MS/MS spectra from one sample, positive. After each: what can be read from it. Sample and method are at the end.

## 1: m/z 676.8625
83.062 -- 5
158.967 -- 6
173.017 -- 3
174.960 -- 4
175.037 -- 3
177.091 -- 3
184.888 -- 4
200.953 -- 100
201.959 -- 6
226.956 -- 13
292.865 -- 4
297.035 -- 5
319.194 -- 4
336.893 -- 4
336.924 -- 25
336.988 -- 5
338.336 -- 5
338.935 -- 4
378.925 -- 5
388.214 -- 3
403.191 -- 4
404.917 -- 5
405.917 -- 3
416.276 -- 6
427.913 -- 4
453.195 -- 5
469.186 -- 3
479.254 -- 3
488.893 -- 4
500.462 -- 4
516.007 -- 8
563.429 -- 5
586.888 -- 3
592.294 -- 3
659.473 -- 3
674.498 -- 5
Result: Reads as inorganic or metal-containing ion. This scan alone may not settle the call. (p = 0.78). tR 7.0 min.

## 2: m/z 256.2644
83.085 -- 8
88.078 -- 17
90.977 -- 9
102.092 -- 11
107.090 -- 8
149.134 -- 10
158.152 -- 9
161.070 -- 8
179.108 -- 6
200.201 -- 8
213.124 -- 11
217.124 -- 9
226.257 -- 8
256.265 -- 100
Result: The ion is C16H34NO+. This scan alone may not settle the call. tR 6.9 min.

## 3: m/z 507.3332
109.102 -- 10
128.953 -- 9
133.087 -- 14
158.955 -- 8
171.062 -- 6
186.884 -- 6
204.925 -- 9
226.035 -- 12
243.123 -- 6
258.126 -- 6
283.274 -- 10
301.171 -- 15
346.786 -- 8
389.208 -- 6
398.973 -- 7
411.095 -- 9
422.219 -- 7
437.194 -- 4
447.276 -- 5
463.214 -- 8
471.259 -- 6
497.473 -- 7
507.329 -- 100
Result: Tentative composition C29H47O7+. This scan alone may not settle the call. tR 6.6 min.

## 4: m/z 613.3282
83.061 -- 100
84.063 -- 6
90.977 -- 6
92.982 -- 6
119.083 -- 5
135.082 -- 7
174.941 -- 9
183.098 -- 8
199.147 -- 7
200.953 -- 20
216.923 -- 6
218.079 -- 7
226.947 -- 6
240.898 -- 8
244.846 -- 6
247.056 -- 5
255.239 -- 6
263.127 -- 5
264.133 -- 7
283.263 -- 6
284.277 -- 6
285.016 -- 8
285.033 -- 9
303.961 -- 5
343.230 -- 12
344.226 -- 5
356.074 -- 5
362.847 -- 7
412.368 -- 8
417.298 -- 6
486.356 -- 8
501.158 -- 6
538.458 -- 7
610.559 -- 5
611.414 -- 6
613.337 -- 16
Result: Tentative composition C34H37N12+. This scan alone may not settle the call. (p = 0.75). tR 6.9 min.
Peak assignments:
- m/z 83.061 C4H7N2+

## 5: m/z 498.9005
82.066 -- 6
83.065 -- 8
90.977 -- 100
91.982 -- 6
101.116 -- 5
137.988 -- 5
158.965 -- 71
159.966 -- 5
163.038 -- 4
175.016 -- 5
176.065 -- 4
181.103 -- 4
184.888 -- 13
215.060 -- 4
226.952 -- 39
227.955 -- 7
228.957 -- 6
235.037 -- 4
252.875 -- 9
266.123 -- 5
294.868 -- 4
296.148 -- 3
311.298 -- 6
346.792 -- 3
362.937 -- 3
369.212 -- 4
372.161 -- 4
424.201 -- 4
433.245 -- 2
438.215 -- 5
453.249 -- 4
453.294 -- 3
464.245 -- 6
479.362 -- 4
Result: Reads as inorganic or metal-containing ion. (p = 0.80). tR 7.0 min.

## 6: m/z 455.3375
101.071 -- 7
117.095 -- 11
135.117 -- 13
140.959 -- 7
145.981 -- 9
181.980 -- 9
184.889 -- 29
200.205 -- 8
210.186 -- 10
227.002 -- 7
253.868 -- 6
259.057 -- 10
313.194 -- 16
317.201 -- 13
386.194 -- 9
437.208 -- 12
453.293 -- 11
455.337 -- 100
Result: Small ions: 135.117 C10H15+, 101.071 C4H9N2O+. Formula: undetermined. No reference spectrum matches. tR 6.7 min.

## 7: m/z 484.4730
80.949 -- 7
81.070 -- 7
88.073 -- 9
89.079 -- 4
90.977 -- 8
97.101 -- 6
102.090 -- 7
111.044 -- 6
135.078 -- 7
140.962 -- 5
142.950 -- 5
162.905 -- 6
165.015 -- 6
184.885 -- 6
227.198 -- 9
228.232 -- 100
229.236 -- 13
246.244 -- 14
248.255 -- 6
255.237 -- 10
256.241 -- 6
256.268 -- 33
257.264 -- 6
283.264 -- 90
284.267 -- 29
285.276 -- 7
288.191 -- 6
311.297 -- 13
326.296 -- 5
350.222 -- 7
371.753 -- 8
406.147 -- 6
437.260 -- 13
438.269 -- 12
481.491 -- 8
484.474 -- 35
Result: The ion is C30H62NO3+. This scan alone may not settle the call. (p = 0.94). tR 6.6 min.
Peak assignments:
- m/z 81.070 C6H9+
- m/z 97.101 C7H13+
- m/z 111.044 C6H7O2+
- m/z 228.232 C14H30NO+
- m/z 283.264 C18H35O2+
- m/z 484.474 C30H62NO3+ (precursor)

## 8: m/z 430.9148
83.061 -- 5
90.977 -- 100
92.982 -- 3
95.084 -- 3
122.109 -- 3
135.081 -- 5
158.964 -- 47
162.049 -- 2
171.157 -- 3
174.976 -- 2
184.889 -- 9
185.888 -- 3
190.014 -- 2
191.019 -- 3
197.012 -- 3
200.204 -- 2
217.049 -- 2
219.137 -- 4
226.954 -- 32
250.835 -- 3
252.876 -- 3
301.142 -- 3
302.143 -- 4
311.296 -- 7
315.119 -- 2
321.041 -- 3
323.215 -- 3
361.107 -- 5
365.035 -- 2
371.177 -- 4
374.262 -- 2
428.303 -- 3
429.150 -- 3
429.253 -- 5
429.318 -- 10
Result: Reads as inorganic or metal-containing ion. (p = 0.80). tR 6.8 min.

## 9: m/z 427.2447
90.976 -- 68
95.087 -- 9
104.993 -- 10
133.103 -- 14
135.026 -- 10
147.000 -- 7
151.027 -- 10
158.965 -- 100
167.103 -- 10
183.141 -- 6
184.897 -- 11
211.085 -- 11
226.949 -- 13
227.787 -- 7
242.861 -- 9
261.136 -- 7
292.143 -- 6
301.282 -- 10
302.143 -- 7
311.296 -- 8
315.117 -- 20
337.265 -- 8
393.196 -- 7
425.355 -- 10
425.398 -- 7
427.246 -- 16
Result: Tentative composition C24H36NaO5+. This scan alone may not settle the call. Much of the strong signal is not assigned to this ion. tR 6.9 min.

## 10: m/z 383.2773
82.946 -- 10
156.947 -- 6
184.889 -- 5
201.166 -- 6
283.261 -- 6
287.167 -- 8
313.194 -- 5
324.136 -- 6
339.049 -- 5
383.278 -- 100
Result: Tentative composition C20H40NaO5+. Another ion of the same compound would help confirm this. tR 6.3 min.

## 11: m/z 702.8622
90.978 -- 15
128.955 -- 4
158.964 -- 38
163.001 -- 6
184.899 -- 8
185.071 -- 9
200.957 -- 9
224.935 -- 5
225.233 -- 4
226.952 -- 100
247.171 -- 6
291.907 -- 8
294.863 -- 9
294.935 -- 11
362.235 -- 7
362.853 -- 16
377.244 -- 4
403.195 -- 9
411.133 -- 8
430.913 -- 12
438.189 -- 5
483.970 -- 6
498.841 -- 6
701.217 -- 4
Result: Likely salt cluster ion: C10O10F15Na6+. (p = 0.62). tR 6.8 min.

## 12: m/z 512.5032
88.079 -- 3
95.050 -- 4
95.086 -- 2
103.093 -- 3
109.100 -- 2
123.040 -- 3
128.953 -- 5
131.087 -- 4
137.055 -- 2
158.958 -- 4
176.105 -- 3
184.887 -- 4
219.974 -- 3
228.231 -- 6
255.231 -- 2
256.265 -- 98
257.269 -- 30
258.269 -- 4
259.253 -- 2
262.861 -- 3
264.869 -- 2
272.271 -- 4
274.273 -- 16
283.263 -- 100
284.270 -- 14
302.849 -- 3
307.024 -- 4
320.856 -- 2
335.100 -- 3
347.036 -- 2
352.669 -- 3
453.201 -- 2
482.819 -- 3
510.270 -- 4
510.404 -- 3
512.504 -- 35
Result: The ion is C32H66NO3+. This scan alone may not settle the call. (p = 0.94). tR 6.7 min.
Peak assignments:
- m/z 95.050 C6H7O+
- m/z 228.231 C14H30NO+
- m/z 274.273 C16H36NO2+
- m/z 283.263 C18H35O2+
- m/z 512.504 C32H66NO3+ (precursor)

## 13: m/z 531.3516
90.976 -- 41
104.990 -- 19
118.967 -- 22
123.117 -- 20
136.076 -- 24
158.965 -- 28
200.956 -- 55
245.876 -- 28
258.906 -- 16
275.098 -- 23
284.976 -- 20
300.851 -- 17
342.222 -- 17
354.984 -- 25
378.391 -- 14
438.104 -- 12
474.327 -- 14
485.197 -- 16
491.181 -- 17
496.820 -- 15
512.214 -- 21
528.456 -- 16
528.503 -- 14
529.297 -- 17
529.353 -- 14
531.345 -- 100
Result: Small ions: 136.076 C8H10NO+, 123.117 C9H15+. Formula: undetermined. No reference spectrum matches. tR 6.7 min.

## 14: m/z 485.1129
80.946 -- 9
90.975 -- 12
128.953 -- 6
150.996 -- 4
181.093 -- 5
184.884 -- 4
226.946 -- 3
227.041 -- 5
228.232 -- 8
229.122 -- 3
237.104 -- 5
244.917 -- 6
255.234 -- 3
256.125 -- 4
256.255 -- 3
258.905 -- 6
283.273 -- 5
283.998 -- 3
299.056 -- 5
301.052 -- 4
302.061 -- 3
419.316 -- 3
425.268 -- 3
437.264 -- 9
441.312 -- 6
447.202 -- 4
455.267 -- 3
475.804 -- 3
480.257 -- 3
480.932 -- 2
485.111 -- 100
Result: Tentative composition C23H21F3N2NaO3S+. Another ion of the same compound would help confirm this. tR 6.8 min.

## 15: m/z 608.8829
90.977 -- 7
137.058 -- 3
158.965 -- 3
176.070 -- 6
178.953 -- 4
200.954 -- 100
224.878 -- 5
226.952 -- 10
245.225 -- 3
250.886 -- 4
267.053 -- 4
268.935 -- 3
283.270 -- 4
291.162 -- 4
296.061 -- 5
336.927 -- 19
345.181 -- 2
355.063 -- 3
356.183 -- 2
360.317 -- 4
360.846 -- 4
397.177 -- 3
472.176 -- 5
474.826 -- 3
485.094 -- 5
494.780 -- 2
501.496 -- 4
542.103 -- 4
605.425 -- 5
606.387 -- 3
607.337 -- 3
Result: Reads as inorganic or metal-containing ion. (p = 0.80). tR 6.8 min.

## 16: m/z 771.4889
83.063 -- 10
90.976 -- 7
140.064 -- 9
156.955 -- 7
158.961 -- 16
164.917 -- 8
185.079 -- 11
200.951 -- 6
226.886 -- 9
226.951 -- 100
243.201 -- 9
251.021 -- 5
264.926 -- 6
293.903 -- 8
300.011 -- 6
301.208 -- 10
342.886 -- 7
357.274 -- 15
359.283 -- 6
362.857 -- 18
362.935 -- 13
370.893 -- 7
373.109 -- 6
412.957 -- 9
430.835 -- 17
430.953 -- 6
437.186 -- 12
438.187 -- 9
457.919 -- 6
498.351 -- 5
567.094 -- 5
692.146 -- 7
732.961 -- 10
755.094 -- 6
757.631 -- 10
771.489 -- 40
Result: Tentative composition C40H72N2O10P+. This scan alone may not settle the call. Much of the strong signal is not assigned to this ion. tR 6.6 min.

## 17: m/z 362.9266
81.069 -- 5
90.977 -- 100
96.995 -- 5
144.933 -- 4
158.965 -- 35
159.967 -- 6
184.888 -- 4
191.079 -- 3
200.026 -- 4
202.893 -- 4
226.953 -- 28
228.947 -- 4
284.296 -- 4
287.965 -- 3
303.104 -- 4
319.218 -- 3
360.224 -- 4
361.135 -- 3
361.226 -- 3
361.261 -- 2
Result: Reads as inorganic or metal-containing ion. (p = 0.80). tR 6.9 min.

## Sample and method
Acquired on: maXis
Run details: run type: medium control; time: 72 h anaerobic incubation; method: polar C18 reverse phase, positive ESI, maXis Q-ToF; extract: methanol
Project: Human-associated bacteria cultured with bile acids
